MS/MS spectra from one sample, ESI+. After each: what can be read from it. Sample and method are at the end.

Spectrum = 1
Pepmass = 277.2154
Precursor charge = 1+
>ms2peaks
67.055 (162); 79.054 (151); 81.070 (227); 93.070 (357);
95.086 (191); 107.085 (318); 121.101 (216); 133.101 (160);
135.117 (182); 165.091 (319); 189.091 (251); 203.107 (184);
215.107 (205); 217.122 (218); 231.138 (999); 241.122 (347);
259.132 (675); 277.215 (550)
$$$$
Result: Ion formula C18H29O2+; adduct and structure open. Confidence 0.97. Retention 3.6 min.
Peaks:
- 67.055 C5H7+
- 79.054 C6H7+
- 81.070 C6H9+
- 93.070 C7H9+
- 95.086 C7H11+
- 107.085 C8H11+
- 121.101 C9H13+
- 133.101 C10H13+
- 135.117 C10H15+
- 165.091 C10H13O2+
- 277.215 C18H29O2+ precursor

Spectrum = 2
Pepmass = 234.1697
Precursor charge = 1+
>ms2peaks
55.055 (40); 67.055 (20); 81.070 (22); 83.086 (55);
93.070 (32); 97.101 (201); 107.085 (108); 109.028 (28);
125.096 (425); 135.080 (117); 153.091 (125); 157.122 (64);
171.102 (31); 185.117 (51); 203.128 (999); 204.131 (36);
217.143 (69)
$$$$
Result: Tentatively Dimethyl azelate, COC(=O)CCCCCCCC(=O)OC (C11H20O4, [M+NH4]+). Class: Fatty Acyls. Confidence 0.52. Retention 3.7 min.
Peaks:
- 83.086 C6H11+
- 97.101 C7H13+
- 107.085 C8H11+
- 125.096 C8H13O+
- 135.080 C9H11O+ (C2H13NO3 lost)
- 153.091 C9H13O2+ (C2H11NO2 lost)
- 157.122 C9H17O2+ (C2H7NO2 lost)
- 185.117 C10H17O3+ (CH7NO lost)
- 203.128 C10H19O4+ (CH5N lost)
- 217.143 C11H21O4+ (NH3 lost)
Possible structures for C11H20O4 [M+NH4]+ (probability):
- Dimethyl azelate, COC(=O)CCCCCCCC(=O)OC (0.52)
- 10-Methoxy-10-oxodecanoic acid, COC(=O)CCCCCCCCC(=O)O (0.06)
- not listed (0.42)

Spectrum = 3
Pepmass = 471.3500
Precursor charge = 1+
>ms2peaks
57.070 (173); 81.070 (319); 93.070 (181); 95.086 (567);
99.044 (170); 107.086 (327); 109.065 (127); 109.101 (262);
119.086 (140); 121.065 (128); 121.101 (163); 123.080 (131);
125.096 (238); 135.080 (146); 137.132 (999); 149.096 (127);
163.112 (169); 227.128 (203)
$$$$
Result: Formula candidates: C27H51O4S+, score 0.69. Top candidate: [M+H]+ of C27H50O4S. Assuming C27H51O4S+: fragment formulas: 227.128 C12H19O4+, 163.112 C11H15O+, 149.096 C10H13O+, 137.132 C10H17+, 135.080 C9H11O+, 125.096 C8H13O+, 123.080 C8H11O+, 121.101 C9H13+, 121.065 C8H9O+, 119.086 C9H11+, 109.101 C8H13+, 109.065 C7H9O+, 107.086 C8H11+, 99.044 C5H7O2+, 95.086 C7H11+, 93.070 C7H9+, 81.070 C6H9+, 57.070 C4H9+. Retention 3.5 min.

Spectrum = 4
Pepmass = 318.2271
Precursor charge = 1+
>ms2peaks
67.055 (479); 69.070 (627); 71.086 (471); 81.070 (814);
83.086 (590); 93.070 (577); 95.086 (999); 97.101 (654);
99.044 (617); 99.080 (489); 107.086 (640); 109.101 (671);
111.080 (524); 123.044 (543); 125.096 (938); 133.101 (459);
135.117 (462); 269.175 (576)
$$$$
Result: Likely formula C16H28O5 ([M+NH4]+, ion C16H32NO5+). Another ion of the same compound would help confirm this. Confidence 0.84. Retention 3.6 min.
Peaks:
- 67.055 C5H7+
- 69.070 C5H9+
- 71.086 C5H11+
- 81.070 C6H9+
- 83.086 C6H11+
- 93.070 C7H9+
- 95.086 C7H11+
- 97.101 C7H13+
- 99.044 C5H7O2+
- 99.080 C6H11O+
- 107.086 C8H11+
- 109.101 C8H13+
- 111.080 C7H11O+
- 123.044 C7H7O2+
- 125.096 C8H13O+
- 133.101 C10H13+
- 135.117 C10H15+
- 269.175 C15H25O4+ (CH7NO lost)

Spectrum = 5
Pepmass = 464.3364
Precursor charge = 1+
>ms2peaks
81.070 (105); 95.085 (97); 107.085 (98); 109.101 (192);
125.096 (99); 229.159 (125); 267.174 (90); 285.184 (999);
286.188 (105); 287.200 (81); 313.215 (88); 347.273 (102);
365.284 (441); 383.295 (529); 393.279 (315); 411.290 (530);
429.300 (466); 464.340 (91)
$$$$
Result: Likely formula C27H42O5 ([M+NH4]+, ion C27H46NO5+). Class: Steroids and steroid derivatives. Confidence 0.99. Retention 3.8 min.
Peaks:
- 81.070 C6H9+
- 95.085 C7H11+
- 107.085 C8H11+
- 109.101 C8H13+
- 125.096 C8H13O+
- 229.159 C16H21O+
- 287.200 C19H27O2+
- 347.273 C26H35+
- 365.284 C26H37O+ (CH9NO4 lost)
- 383.295 C26H39O2+ (CH7NO3 lost)
- 393.279 C27H37O2+ (H9NO3 lost)
- 411.290 C27H39O3+ (2 H2O + NH3 lost)
- 429.300 C27H41O4+ (H2O + NH3 lost)
- 464.340 C27H46NO5+ precursor

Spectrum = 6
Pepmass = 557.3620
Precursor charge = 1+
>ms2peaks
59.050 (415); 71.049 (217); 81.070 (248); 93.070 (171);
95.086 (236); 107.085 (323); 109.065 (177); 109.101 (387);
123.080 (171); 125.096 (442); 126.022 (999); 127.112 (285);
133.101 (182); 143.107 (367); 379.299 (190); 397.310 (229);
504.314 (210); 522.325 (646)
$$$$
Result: Likely formula C29H49NO6S ([M+NH4]+, ion C29H53N2O6S+). Class: Steroids and steroid derivatives. Confidence 0.88. Retention 3.4 min.
Peaks:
- 59.050 C3H7O+
- 71.049 C4H7O+
- 81.070 C6H9+
- 93.070 C7H9+
- 95.086 C7H11+
- 107.085 C8H11+
- 109.065 C7H9O+
- 109.101 C8H13+
- 123.080 C8H11O+
- 125.096 C8H13O+
- 126.022 C2H8NO3S+
- 127.112 C8H15O+
- 133.101 C10H13+
- 143.107 C8H15O2+
- 397.310 C27H41O2+
- 504.314 C29H46NO4S+ (2 H2O + NH3 lost)
- 522.325 C29H48NO5S+ (H2O + NH3 lost)

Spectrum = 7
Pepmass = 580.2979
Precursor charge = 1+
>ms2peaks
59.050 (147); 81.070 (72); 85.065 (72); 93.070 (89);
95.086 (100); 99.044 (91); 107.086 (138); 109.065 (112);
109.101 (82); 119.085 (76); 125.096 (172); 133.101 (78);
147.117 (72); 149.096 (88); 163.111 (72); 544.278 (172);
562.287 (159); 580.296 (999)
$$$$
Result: Ion formula probably C26H46NO13+. This scan alone may not settle the call. Confidence 0.71. Retention 3.7 min.
Peaks:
- 59.050 C3H7O+
- 81.070 C6H9+
- 85.065 C5H9O+
- 93.070 C7H9+
- 95.086 C7H11+
- 99.044 C5H7O2+
- 107.086 C8H11+
- 109.065 C7H9O+
- 109.101 C8H13+
- 119.085 C9H11+
- 125.096 C8H13O+
- 133.101 C10H13+
- 147.117 C11H15+
- 149.096 C10H13O+
- 163.111 C11H15O+
- 544.278 C26H42NO11+ (2 H2O lost)
- 562.287 C26H44NO12+ (H2O lost)
- 580.296 C26H46NO13+ precursor

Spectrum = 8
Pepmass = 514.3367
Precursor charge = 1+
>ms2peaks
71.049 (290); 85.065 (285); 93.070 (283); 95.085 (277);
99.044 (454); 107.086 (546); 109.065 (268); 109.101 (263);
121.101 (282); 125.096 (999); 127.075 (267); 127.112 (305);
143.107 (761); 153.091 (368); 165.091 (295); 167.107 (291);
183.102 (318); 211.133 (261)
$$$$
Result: Likely formula C27H44O8 ([M+NH4]+, ion C27H48NO8+). Confidence 0.80. Retention 3.5 min.
Peaks:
- 71.049 C4H7O+
- 85.065 C5H9O+
- 93.070 C7H9+
- 95.085 C7H11+
- 99.044 C5H7O2+
- 107.086 C8H11+
- 109.065 C7H9O+
- 109.101 C8H13+
- 121.101 C9H13+
- 125.096 C8H13O+
- 127.075 C7H11O2+
- 127.112 C8H15O+
- 143.107 C8H15O2+
- 153.091 C9H13O2+
- 165.091 C10H13O2+
- 167.107 C10H15O2+
- 183.102 C10H15O3+
- 211.133 C12H19O3+

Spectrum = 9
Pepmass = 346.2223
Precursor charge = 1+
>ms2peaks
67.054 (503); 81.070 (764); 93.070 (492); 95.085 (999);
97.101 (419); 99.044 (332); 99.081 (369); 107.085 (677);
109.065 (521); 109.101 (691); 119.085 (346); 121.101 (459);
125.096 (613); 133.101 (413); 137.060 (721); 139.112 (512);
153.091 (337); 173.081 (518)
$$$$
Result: Likely formula C17H28O6 ([M+NH4]+, ion C17H32NO6+). Confidence 0.84. Retention 3.7 min.
Peaks:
- 67.054 C5H7+
- 81.070 C6H9+
- 93.070 C7H9+
- 95.085 C7H11+
- 97.101 C7H13+
- 99.044 C5H7O2+
- 99.081 C6H11O+
- 107.085 C8H11+
- 109.065 C7H9O+
- 109.101 C8H13+
- 119.085 C9H11+
- 121.101 C9H13+
- 125.096 C8H13O+
- 133.101 C10H13+
- 137.060 C8H9O2+
- 139.112 C9H15O+
- 153.091 C9H13O2+
- 173.081 C8H13O4+

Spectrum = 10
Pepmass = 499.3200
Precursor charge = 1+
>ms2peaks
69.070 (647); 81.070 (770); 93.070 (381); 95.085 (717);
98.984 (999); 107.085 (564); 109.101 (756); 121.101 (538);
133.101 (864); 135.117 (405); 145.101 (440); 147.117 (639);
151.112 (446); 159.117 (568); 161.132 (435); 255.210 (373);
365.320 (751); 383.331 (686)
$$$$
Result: Small ions: 161.132 C12H17+, 159.117 C12H15+, 151.112 C10H15O+, 147.117 C11H15+, 145.101 C11H13+, 135.117 C10H15+, 133.101 C10H13+, 121.101 C9H13+, 109.101 C8H13+, 107.085 C8H11+, 95.085 C7H11+, 93.070 C7H9+, 81.070 C6H9+, 69.070 C5H9+. Retention 3.7 min.

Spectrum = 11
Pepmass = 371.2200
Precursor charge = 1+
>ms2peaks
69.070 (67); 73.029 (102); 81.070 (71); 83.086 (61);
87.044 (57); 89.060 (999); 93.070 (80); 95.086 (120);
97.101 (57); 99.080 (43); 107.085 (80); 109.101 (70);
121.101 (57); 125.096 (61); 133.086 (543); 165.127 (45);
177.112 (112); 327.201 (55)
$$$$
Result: Small ions: 133.086 C6H13O3+, 125.096 C8H13O+, 121.101 C9H13+, 109.101 C8H13+, 107.085 C8H11+, 97.101 C7H13+, 95.086 C7H11+, 93.070 C7H9+, 89.060 C4H9O2+, 87.044 C4H7O2+, 83.086 C6H11+, 81.070 C6H9+, 73.029 C3H5O2+, 69.070 C5H9+. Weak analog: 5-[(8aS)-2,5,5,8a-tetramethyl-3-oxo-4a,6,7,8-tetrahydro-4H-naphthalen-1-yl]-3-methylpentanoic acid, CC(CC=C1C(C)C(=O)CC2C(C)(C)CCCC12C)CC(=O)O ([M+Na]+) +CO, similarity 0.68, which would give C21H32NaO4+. Retention 3.7 min.

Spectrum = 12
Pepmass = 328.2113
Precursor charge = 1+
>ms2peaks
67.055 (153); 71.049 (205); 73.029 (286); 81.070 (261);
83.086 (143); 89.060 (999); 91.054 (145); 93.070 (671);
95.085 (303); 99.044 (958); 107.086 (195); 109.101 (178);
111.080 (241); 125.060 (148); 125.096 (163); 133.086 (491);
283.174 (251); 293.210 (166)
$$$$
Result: Likely formula C17H26O5 ([M+NH4]+, ion C17H30NO5+). Confidence 0.81. Retention 3.6 min.
Peaks:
- 67.055 C5H7+
- 71.049 C4H7O+
- 73.029 C3H5O2+
- 81.070 C6H9+
- 83.086 C6H11+
- 91.054 C7H7+
- 93.070 C7H9+
- 95.085 C7H11+
- 99.044 C5H7O2+
- 107.086 C8H11+
- 109.101 C8H13+
- 111.080 C7H11O+
- 125.060 C7H9O2+
- 125.096 C8H13O+

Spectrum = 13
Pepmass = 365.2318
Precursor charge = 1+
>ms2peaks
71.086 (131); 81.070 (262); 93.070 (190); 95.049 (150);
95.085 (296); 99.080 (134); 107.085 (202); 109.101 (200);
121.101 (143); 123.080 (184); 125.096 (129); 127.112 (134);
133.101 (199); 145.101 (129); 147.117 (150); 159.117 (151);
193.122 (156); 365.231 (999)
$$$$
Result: Ion formula probably C21H33O5+. This scan alone may not settle the call. Confidence 0.80. Retention 3.5 min.
Peaks:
- 71.086 C5H11+
- 81.070 C6H9+
- 93.070 C7H9+
- 95.049 C6H7O+
- 95.085 C7H11+
- 99.080 C6H11O+
- 107.085 C8H11+
- 109.101 C8H13+
- 121.101 C9H13+
- 123.080 C8H11O+
- 125.096 C8H13O+
- 127.112 C8H15O+
- 133.101 C10H13+
- 145.101 C11H13+
- 147.117 C11H15+
- 159.117 C12H15+
- 193.122 C12H17O2+
- 365.231 C21H33O5+ precursor

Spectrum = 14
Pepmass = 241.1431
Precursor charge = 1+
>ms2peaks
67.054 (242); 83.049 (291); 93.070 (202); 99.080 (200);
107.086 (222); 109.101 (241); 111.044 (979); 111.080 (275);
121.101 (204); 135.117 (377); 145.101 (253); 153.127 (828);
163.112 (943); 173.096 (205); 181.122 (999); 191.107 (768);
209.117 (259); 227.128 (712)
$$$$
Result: Likely formula C13H20O4 ([M+H]+, ion C13H21O4+). Confidence 0.71. Retention 3.6 min.
Peaks:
- 67.054 C5H7+
- 83.049 C5H7O+
- 93.070 C7H9+
- 99.080 C6H11O+
- 107.086 C8H11+
- 109.101 C8H13+
- 111.044 C6H7O2+
- 111.080 C7H11O+
- 121.101 C9H13+
- 135.117 C10H15+
- 145.101 C11H13+ (C2H8O4 lost)
- 153.127 C10H17O+ (C3H4O3 lost)
- 163.112 C11H15O+ (C2H6O3 lost)
- 173.096 C12H13O+ (CH8O3 lost)
- 181.122 C11H17O2+ (C2H4O2 lost)
- 191.107 C12H15O2+ (CH6O2 lost)
- 209.117 C12H17O3+ (CH4O lost)
- 227.128 C12H19O4+ (CH2 lost)
Possible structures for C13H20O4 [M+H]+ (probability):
- methyl 7-(3-hydroxy-5-oxocyclopenten-1-yl)heptanoate, COC(=O)CCCCCCC1=CC(O)CC1=O (0.09)
- methyl 7-(2,5-dioxocyclopentyl)heptanoate, COC(=O)CCCCCCC1C(=O)CCC1=O (0.09)
- methyl 7-(2-methyl-5-oxo-2H-furan-4-yl)heptanoate, COC(=O)CCCCCCC1=CC(C)OC1=O (0.04)
- methyl 7-(4-hydroxy-5-oxocyclopenten-1-yl)heptanoate, COC(=O)CCCCCCC1=CCC(O)C1=O (0.04)
- not listed (0.74)

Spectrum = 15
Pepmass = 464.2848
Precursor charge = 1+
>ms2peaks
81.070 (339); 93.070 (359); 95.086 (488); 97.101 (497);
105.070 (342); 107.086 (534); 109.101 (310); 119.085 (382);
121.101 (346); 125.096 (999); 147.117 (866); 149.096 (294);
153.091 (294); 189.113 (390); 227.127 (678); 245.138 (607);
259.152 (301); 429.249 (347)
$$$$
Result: Likely formula C22H38O9 ([M+NH4]+, ion C22H42NO9+). This scan alone may not settle the call. Confidence 0.89. Retention 3.6 min.
Peaks:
- 81.070 C6H9+
- 93.070 C7H9+
- 95.086 C7H11+
- 97.101 C7H13+
- 105.070 C8H9+
- 107.086 C8H11+
- 109.101 C8H13+
- 119.085 C9H11+
- 121.101 C9H13+
- 125.096 C8H13O+
- 147.117 C11H15+
- 149.096 C10H13O+
- 153.091 C9H13O2+
- 189.113 C9H17O4+
- 227.127 C12H19O4+
- 245.138 C12H21O5+
- 429.249 C22H37O8+ (H2O + NH3 lost)

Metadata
Source given for the study: environmental samples
MS platform: Q Exactive
Preparation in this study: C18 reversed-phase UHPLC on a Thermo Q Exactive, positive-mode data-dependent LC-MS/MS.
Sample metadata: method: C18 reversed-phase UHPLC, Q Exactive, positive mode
Dataset: EMP 500 Metabolomics
